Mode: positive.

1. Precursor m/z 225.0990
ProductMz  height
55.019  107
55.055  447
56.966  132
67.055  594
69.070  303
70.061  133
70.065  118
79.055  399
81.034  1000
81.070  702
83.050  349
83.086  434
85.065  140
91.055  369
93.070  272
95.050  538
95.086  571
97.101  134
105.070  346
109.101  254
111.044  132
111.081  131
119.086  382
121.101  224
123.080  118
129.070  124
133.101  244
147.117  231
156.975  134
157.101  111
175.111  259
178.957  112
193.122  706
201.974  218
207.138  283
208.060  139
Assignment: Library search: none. No formula scored well. Small ions: 129.070 C10H9+, 121.101 C9H13+, 119.086 C9H11+, 105.070 C8H9+, 95.086 C7H11+, 93.070 C7H9+, 91.055 C7H7+, 83.086 C6H11+, 81.070 C6H9+, 79.055 C6H7+, 70.065 C4H8N+, 69.070 C5H9+, 67.055 C5H7+, 55.055 C4H7+, 55.019 C3H3O+. Possible markers: 91.055 (benzyl or tropylium). RT = 4.2 min

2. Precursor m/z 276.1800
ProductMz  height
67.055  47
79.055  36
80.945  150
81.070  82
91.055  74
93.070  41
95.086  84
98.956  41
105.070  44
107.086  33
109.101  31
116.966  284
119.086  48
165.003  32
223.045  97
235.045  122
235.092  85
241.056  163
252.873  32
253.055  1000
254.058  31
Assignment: Best ion formula, uncertain: C13H26NO5+. This spectrum alone may not be enough to confirm it. Much of the strong signal is not assigned to this ion. RT = 4.2 min

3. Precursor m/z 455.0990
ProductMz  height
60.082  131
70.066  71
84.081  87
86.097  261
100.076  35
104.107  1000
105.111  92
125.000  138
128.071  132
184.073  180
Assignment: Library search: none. No formula scored well. Small ions: 104.107 C5H14NO+, 86.097 C5H12N+, 84.081 C5H10N+, 70.066 C4H8N+, 60.082 C3H10N+. Possible markers: 104.107 (choline). RT = 4.2 min

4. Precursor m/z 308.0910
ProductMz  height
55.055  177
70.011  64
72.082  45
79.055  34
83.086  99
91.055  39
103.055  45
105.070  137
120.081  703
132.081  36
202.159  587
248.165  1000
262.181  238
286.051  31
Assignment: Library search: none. No formula scored well. Small ions: 120.081 C8H10N+, 105.070 C8H9+, 83.086 C6H11+, 55.055 C4H7+. Possible markers: 120.081 (phenylalanine immonium). RT = 4.1 min

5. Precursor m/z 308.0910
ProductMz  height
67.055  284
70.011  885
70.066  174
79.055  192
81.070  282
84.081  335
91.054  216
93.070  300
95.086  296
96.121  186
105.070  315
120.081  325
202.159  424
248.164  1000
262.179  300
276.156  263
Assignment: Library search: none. No formula scored well. Small ions: 120.081 C8H10N+, 105.070 C8H9+, 95.086 C7H11+, 93.070 C7H9+, 91.054 C7H7+, 84.081 C5H10N+, 81.070 C6H9+, 79.055 C6H7+, 70.066 C4H8N+, 67.055 C5H7+. Possible markers: 120.081 (phenylalanine immonium), 91.054 (benzyl or tropylium), 84.081 (lysine or pipecolate immonium). RT = 4.2 min

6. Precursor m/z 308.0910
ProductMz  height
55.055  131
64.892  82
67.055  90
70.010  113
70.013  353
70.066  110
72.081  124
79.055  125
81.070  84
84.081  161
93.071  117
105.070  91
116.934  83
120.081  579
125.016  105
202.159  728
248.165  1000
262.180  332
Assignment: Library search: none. No formula scored well. Small ions: 120.081 C8H10N+, 105.070 C8H9+, 93.071 C7H9+, 84.081 C5H10N+, 81.070 C6H9+, 79.055 C6H7+, 72.081 C4H10N+, 70.066 C4H8N+, 67.055 C5H7+, 55.055 C4H7+. Possible markers: 120.081 (phenylalanine immonium), 84.081 (lysine or pipecolate immonium). RT = 4.2 min

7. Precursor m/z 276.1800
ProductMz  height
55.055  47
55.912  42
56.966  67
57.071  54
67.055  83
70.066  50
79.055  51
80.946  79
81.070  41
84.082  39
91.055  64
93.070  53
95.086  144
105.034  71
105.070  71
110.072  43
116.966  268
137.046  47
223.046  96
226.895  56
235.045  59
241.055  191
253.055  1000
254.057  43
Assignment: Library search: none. No formula scored well. Small ions: 105.070 C8H9+, 95.086 C7H11+, 93.070 C7H9+, 91.055 C7H7+, 79.055 C6H7+, 70.066 C4H8N+, 67.055 C5H7+, 57.071 C4H9+. RT = 4.2 min

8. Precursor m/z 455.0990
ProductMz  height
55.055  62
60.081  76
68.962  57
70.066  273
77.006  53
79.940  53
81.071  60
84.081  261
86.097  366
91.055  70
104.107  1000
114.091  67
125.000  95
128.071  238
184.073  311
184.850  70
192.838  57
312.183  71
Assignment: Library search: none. No formula scored well. Small ions: 104.107 C5H14NO+, 91.055 C7H7+, 86.097 C5H12N+, 84.081 C5H10N+, 81.071 C6H9+, 70.066 C4H8N+, 60.081 C3H10N+, 55.055 C4H7+. Possible markers: 104.107 (choline), 84.081 (lysine or pipecolate immonium), 70.066 (proline immonium). RT = 4.2 min

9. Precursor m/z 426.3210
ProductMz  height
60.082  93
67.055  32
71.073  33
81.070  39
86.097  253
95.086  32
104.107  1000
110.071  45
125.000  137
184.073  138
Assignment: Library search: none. No formula scored well. Small ions: 104.107 C5H14NO+, 86.097 C5H12N+, 60.082 C3H10N+. Possible markers: 104.107 (choline). RT = 4.2 min

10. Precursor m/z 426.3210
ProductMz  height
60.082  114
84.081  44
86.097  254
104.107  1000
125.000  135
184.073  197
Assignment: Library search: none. Tentative formulas, best first: C24H44NO5+ 0.63. Small ions: 104.107 C5H14NO+, 86.097 C5H12N+, 60.082 C3H10N+. Possible markers: 104.107 (choline). RT = 4.2 min

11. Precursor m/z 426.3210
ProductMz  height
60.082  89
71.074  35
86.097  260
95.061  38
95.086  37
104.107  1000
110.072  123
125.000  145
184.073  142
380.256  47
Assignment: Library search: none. No formula scored well. Small ions: 104.107 C5H14NO+, 86.097 C5H12N+, 60.082 C3H10N+. Possible markers: 104.107 (choline). RT = 4.2 min

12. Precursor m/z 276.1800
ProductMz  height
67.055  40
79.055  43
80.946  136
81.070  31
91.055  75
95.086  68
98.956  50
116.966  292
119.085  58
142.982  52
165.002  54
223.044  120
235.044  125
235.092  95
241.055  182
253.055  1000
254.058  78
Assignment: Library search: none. No formula scored well. Small ions: 95.086 C7H11+, 91.055 C7H7+. RT = 4.1 min

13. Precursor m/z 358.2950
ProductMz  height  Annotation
55.055  136  C4H7+
56.050  34  C3H6N+
58.066  35  C3H8N+
67.055  51  C5H7+
69.070  78  C5H9+
70.066  51  C4H8N+
79.055  37  C6H7+
81.070  71  C6H9+
83.086  51  C6H11+
84.081  74  C5H10N+
85.064  29  C5H9O+
86.097  77  C5H12N+
93.070  47  C7H9+
95.086  36  C7H11+
104.107  49  C5H14NO+
107.085  42  C8H11+
113.071  40
113.104  29
121.101  42  C9H13+
141.066  154
150.873  37
163.863  35
168.137  37
184.073  37
188.164  41  C10H22NO2+
200.163  35
340.222  212
358.295  1000  precursor
Assignment: Best ion formula, uncertain: C20H40NO4+. RT = 4.2 min

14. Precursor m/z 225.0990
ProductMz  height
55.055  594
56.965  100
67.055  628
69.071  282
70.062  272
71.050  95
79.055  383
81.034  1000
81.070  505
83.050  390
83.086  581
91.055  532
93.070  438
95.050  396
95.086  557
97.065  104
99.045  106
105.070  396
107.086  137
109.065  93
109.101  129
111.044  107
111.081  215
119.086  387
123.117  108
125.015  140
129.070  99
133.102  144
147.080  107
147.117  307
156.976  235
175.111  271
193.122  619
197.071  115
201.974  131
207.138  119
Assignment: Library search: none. No formula scored well. Small ions: 133.102 C10H13+, 129.070 C10H9+, 109.101 C8H13+, 107.086 C8H11+, 105.070 C8H9+, 95.086 C7H11+, 93.070 C7H9+, 91.055 C7H7+, 83.086 C6H11+, 81.070 C6H9+, 79.055 C6H7+, 69.071 C5H9+, 67.055 C5H7+, 55.055 C4H7+. Possible markers: 91.055 (benzyl or tropylium). RT = 4.2 min

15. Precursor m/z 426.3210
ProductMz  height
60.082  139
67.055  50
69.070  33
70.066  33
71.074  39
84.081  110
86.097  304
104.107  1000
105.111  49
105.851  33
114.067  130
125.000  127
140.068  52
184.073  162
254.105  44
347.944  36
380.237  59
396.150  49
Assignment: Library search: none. Tentative formulas, best first: C24H44NO5+ 0.66. Small ions: 104.107 C5H14NO+, 86.097 C5H12N+, 84.081 C5H10N+, 60.082 C3H10N+. Possible markers: 104.107 (choline). RT = 4.1 min

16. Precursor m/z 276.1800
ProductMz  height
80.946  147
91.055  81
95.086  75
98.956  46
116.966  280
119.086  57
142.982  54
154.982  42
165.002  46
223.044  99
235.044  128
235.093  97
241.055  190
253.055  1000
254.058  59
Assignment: Best ion formula, uncertain: C13H26NO5+. This spectrum alone may not be enough to confirm it. Much of the strong signal is not assigned to this ion. RT = 4.2 min

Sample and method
Organism: Papio
MS platform: Q Exactive
Preparation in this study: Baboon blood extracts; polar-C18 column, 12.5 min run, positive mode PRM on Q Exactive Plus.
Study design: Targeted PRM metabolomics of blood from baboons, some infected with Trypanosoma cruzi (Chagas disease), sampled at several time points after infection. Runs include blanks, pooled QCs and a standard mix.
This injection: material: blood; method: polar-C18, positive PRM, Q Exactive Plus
Project: Massive UTEP BB Pos PRM 04192019
Repository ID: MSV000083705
